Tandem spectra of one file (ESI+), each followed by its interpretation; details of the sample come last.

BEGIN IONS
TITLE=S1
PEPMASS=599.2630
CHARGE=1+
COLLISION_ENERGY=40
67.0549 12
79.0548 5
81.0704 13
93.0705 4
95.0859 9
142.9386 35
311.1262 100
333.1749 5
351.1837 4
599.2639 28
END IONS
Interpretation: Ion formula probably C34H40NaO8+. Retention time: 476 s.
Fragment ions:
  599.2639: precursor
  311.1262: C17H20NaO4+
  95.0859: C7H11+
  93.0705: C7H9+
  81.0704: C6H9+
  79.0548: C6H7+
  67.0549: C5H7+

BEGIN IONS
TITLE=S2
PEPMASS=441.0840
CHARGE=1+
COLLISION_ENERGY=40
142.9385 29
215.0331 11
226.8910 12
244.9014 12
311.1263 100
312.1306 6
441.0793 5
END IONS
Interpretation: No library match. Ranked ion formulas (unconfirmed): C14H28KO9P2+ 0.18. Retention time: 476 s.

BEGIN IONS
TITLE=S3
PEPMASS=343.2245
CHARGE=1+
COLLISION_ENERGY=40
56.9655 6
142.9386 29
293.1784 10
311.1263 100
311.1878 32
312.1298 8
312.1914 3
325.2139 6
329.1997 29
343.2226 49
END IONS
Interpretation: Ion formula probably C20H32NaO3+. This ion alone may not settle the call. Some main peaks are unassigned, so the spectrum may be mixed. The spectrum may be mixed. Retention time: 477 s.

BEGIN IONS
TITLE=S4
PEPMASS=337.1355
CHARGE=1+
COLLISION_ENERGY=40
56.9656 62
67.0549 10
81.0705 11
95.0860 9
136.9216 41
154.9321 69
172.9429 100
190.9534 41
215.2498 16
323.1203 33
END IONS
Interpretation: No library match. No formula scored well. Small ions: 95.0860 C7H11+, 81.0705 C6H9+, 67.0549 C5H7+. The spectrum may be mixed. Retention time: 477 s.

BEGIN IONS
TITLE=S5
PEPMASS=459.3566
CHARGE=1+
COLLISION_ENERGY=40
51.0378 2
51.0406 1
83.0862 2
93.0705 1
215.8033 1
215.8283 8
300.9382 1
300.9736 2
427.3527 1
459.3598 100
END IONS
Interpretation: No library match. No formula scored well. Small ions: 93.0705 C7H9+, 83.0862 C6H11+. Retention time: 478 s.

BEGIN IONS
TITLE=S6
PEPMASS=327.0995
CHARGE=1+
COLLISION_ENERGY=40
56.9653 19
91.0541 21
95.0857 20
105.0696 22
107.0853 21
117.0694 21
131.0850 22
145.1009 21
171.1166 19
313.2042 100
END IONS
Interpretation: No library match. No formula scored well. Small ions: 171.1166 C13H15+, 145.1009 C11H13+, 107.0853 C8H11+, 105.0696 C8H9+, 95.0857 C7H11+, 91.0541 C7H7+. The spectrum may be mixed. Retention time: 478 s.

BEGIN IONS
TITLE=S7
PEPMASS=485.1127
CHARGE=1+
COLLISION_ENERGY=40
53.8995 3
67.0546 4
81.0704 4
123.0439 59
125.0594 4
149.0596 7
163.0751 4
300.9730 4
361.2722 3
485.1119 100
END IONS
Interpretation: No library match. Ranked ion formulas (unconfirmed): C30H17N2O5+ 0.16. Small ions: 81.0704 C6H9+, 67.0546 C5H7+. The spectrum may be mixed. Retention time: 479 s.

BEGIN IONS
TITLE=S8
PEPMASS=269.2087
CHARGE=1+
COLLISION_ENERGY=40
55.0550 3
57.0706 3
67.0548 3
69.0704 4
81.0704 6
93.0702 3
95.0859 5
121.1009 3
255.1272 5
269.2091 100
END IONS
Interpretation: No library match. No formula scored well. Small ions: 69.0704 C5H9+, 67.0548 C5H7+, 57.0706 C4H9+, 55.0550 C4H7+. Retention time: 479 s.

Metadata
Organism or sample type: Triticum aestivum
Instrument: Thermo Q Exactive HF-X Orbitrap
Strain: Zhoumai 22
Extract: 80% methanol
Material: grain
Method: positive polarity, C18
Sample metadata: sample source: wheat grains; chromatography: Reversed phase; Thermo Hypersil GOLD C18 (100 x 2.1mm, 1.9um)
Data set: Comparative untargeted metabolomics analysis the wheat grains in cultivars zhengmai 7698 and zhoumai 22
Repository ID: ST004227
